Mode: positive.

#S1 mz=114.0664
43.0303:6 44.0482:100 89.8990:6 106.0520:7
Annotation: Tentatively Creatinine, CN1CC(=O)NC1=N (C4H7N3O, [M+H]+). Estimated probability 0.60. Retention 10.5 min.
Fragment ions: m/z 44.0482 C2H6N+ (loss of C2H2N2O)
Chance of each structure for C4H7N3O [M+H]+: Creatinine, CN1CC(=O)NC1=N 0.60 | not listed 0.40

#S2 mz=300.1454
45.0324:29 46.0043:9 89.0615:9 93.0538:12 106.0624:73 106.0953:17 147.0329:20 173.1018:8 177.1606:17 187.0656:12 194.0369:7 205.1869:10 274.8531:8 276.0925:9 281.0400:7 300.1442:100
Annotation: Fragments with one fitting formula: 93.0538 C3H9O3+, 45.0324 C2H5O+. Retention 10.3 min.

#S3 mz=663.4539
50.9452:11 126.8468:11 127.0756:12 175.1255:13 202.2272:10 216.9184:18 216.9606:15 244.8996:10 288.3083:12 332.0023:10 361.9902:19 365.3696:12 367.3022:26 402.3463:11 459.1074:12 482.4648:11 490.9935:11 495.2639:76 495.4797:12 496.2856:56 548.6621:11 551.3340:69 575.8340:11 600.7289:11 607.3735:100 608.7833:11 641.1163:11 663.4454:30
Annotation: Ion formula C42H64O4P+; adduct and structure open. This scan alone may not settle the call. Some main peaks are unassigned, so the spectrum may be mixed. Retention 10.3 min.

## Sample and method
Preparation in this study: Urine frozen at -80 C; analysed by Q-TOF LC-MS/MS in positive mode; pooled group samples injected at two volumes.
Run details: run type: pooled QC; method: Q-TOF LC-MS/MS positive mode
Data set: Metabolomics Workbench ST000329 - GNPS - Minimal change disease and focal segmental sclerosis in urine
Accession: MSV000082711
